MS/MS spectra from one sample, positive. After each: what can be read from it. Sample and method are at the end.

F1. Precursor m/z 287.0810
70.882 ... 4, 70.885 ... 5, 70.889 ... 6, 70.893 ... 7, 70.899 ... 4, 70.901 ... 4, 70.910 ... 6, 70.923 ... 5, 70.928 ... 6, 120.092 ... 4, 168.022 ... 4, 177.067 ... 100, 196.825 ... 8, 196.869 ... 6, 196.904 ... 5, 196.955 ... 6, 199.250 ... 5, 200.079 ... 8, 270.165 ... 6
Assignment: Best ion formula, uncertain: C9H21O6P2+. A better scan would help confirm this. Elutes at 8 s.
Possible structures for C9H20O6P2 [M+H]+ (probability): CCC1(COP(C)(=O)OC)COP(C)(=O)OC1 0.24 | none of these 0.76

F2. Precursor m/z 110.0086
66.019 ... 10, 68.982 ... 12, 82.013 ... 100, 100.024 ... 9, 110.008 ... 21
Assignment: Reads as magnesium adduct ion (MgC3H4NO2+). Elutes at 49 s.

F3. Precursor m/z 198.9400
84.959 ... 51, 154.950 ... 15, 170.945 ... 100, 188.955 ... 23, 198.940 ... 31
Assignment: Reads as inorganic or metal-containing ion. Elutes at 50 s.

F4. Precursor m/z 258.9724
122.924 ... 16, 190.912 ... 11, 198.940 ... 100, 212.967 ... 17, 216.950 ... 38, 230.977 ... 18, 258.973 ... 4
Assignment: Reads as inorganic or metal-containing ion. Elutes at 51 s.

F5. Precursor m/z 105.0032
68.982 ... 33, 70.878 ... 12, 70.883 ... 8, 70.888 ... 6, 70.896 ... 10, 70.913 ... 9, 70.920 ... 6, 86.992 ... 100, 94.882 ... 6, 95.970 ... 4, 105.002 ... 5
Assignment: Reads as magnesium adduct ion (MgCH5O4+). A better scan would help confirm this. Elutes at 52 s.

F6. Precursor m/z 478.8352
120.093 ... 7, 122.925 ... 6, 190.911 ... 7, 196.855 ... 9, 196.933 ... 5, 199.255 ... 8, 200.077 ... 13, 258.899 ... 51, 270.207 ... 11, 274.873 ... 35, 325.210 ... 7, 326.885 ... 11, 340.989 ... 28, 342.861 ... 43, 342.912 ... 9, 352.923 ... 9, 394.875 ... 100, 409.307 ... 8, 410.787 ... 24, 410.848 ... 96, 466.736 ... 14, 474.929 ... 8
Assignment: Reads as inorganic or metal-containing ion. Elutes at 53 s.

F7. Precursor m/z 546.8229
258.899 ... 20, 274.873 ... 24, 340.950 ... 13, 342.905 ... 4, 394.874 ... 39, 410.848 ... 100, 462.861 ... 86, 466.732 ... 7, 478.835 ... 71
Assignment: Reads as inorganic or metal-containing ion. Elutes at 54 s.

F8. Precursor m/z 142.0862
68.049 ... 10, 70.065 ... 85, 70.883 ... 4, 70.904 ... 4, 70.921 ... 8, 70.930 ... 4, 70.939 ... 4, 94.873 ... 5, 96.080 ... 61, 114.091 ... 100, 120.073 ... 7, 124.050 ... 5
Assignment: Neutral losses: CO to 114.091, CH2O2 to 96.080. Composition C7H12NO2+; not identified further. A better scan would help confirm this. Elutes at 62 s.

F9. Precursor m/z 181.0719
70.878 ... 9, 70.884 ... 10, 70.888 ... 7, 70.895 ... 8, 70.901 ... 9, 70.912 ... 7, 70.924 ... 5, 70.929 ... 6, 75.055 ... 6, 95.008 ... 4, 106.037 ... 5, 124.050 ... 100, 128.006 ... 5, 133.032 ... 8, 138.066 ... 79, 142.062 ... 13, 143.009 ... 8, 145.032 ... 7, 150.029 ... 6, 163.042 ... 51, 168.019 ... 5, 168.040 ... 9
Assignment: Neutral losses: HNCO to 138.066. C7H9N4O2+; most likely C7H8N4O2 as [M+H]+. No structure assigned. A better scan would help confirm this. Elutes at 63 s.

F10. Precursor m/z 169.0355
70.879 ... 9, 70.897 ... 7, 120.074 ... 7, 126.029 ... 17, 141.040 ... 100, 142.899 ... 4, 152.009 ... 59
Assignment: Neutral losses: NH3 to 152.009, CO to 141.040, HNCO to 126.029. [M+H]+ of C5H4N4O3; best candidate, uncertain: Uric acid, O=c1[nH]c(=O)c2[nH]c(O)nc2[nH]1. A better scan would help confirm this. Elutes at 64 s.
Possible structures for C5H4N4O3 [M+H]+ (probability): Uric acid, O=c1[nH]c(=O)c2[nH]c(O)nc2[nH]1 0.65 | 2,4-dihydro-1H-pyrazolo[4,3-d]pyrimidine-3,5,7-trione, O=c1[nH]c(=O)c2[nH][nH]c(=O)c2[nH]1 0.03 | none of these 0.32

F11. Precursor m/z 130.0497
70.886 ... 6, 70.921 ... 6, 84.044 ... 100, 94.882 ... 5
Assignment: Neutral losses: CH2O2 to 84.044. C5H8NO3+; most likely C5H7NO3 as [M+H]+. No structure assigned. A better scan would help confirm this. Elutes at 66 s.
Possible structures for C5H7NO3 [M+H]+ (probability): Pyroglutamic acid, O=C1CCC(C(=O)O)N1 0.14 | none of these 0.86

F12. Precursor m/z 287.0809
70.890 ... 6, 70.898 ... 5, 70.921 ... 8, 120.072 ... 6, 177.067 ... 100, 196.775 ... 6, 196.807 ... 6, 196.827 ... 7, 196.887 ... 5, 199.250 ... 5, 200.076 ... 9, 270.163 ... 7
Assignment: Best ion formula, uncertain: C9H21O6P2+. A better scan would help confirm this. Elutes at 74 s.
Possible structures for C9H20O6P2 [M+H]+ (probability): CCC1(COP(C)(=O)OC)COP(C)(=O)OC1 0.29 | none of these 0.71

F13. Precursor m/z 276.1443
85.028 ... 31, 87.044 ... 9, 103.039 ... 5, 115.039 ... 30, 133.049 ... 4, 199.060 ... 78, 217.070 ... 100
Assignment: Neutral losses: C3H9N to 217.070. Assigned ions: 217.070 C9H13O6+, 199.060 C9H11O5+, 85.028 C4H5O2+. Best ion formula, uncertain: C12H22NO6+. Class: Fatty Acyls. Elutes at 82 s.

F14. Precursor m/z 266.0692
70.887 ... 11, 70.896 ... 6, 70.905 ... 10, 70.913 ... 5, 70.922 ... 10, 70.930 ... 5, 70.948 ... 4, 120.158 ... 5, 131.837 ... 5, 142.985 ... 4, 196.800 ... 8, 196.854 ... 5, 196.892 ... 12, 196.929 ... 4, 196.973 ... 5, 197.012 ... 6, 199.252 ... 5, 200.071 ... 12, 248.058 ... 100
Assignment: Neutral losses: H2O to 248.058. Best ion formula, uncertain: C9H16NO6S+. A better scan would help confirm this. Elutes at 102 s.

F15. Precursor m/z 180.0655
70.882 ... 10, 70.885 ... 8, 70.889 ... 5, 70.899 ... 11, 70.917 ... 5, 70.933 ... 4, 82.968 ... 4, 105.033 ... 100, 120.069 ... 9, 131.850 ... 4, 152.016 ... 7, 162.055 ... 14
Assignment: Neutral losses: H2O to 162.055, C2H5NO2 to 105.033. Main product ions: 162.055 C9H8NO2+, 105.033 C7H5O+. Likely Hippuric acid, O=C(O)CNC(=O)c1ccccc1 or a close isomer (C9H9NO3, [M+H]+). Elutes at 111 s.
Possible structures for C9H9NO3 [M+H]+ (probability): Hippuric acid, O=C(O)CNC(=O)c1ccccc1 0.36 | none of these 0.64

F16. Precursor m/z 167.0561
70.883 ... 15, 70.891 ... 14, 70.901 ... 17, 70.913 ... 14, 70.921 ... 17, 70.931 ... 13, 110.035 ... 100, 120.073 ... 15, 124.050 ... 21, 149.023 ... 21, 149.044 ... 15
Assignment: Neutral losses: H2O to 149.044, HNCO to 124.050. [M+H]+ of C6H6N4O2; best candidate, uncertain: 1-Methylxanthine, Cn1c(=O)[nH]c2nc[nH]c2c1=O. A better scan would help confirm this. Elutes at 113 s.
Possible structures for C6H6N4O2 [M+H]+ (probability): 1-Methylxanthine, Cn1c(=O)[nH]c2nc[nH]c2c1=O 0.57 | 5-methyl-3,6-dihydroimidazo[4,5-d]pyridazine-4,7-dione, Cn1[nH]c(=O)c2nc[nH]c2c1=O 0.06 | none of these 0.37

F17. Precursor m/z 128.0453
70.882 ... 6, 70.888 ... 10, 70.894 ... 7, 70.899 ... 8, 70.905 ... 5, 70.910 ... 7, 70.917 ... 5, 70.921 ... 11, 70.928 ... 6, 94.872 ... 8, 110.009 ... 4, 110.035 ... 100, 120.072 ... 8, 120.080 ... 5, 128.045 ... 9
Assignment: Neutral losses: H2O to 110.035. C4H6N3O2+; most likely C4H5N3O2 as [M+H]+. No structure assigned. Elutes at 115 s.
Possible structures for C4H5N3O2 [M+H]+ (probability): 5-amino-1H-pyrazole-4-carboxylic acid, Nc1[nH]ncc1C(=O)O 0.17 | N-(5-nitroso-1H-pyrrol-2-yl)hydroxylamine, O=Nc1ccc(NO)[nH]1 0.04 | 4-amino-1H-imidazole-5-carboxylic acid, Nc1nc[nH]c1C(=O)O 0.04 | none of these 0.75

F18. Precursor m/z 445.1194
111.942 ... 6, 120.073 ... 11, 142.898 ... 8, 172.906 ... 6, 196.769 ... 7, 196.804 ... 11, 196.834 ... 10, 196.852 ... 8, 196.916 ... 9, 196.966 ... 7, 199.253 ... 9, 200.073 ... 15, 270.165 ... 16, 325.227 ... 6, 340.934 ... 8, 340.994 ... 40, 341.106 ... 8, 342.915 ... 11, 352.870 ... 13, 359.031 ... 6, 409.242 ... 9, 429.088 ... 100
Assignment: Reads as siloxane background ion. A better scan would help confirm this. Elutes at 118 s.

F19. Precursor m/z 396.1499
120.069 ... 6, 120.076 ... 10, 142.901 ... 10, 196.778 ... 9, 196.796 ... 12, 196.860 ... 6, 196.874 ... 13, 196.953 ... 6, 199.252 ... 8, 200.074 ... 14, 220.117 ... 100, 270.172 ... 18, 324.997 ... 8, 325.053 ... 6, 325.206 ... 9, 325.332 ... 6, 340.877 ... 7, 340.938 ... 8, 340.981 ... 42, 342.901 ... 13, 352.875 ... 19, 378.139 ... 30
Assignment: Neutral losses: H2O to 378.139, C6H8O6 to 220.117. Best ion formula, uncertain: C15H26NO11+. A better scan would help confirm this. Elutes at 120 s.

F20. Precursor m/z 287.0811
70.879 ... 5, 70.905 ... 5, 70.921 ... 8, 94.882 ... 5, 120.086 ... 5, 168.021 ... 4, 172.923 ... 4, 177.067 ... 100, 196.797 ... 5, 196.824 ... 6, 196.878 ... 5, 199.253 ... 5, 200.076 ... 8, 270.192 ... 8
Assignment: C9H21O6P2+; most likely C9H20O6P2 as [M+H]+. No structure assigned. A better scan would help confirm this. Elutes at 120 s.
Possible structures for C9H20O6P2 [M+H]+ (probability): CCC1(COP(C)(=O)OC)COP(C)(=O)OC1 0.24 | none of these 0.76

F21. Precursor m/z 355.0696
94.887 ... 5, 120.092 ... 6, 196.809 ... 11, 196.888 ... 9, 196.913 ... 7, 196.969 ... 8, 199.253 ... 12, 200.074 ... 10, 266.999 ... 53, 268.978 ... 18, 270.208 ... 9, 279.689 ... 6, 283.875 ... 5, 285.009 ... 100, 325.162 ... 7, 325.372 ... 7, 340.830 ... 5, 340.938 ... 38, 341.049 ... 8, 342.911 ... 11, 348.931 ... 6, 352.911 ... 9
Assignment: Reads as siloxane background ion. A better scan would help confirm this. Elutes at 125 s.

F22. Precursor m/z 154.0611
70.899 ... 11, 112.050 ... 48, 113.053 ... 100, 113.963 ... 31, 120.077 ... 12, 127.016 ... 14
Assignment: Neutral losses: C2H2O to 112.050. C6H8N3O2+; most likely C6H7N3O2 as [M+H]+. No structure assigned. Much of the strong signal is not assigned to this ion. Elutes at 127 s.

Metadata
Organism or sample type: Homo sapiens
Instrument: LTQ Orbitrap
Study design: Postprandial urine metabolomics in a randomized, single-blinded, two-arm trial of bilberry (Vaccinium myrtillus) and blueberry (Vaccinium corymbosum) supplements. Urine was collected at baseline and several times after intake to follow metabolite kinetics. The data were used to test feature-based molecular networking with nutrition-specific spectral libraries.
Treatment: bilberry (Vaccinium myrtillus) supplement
Method: positive ionization, DDA, LTQ Orbitrap
Time: 240 min
Material: urine
Title: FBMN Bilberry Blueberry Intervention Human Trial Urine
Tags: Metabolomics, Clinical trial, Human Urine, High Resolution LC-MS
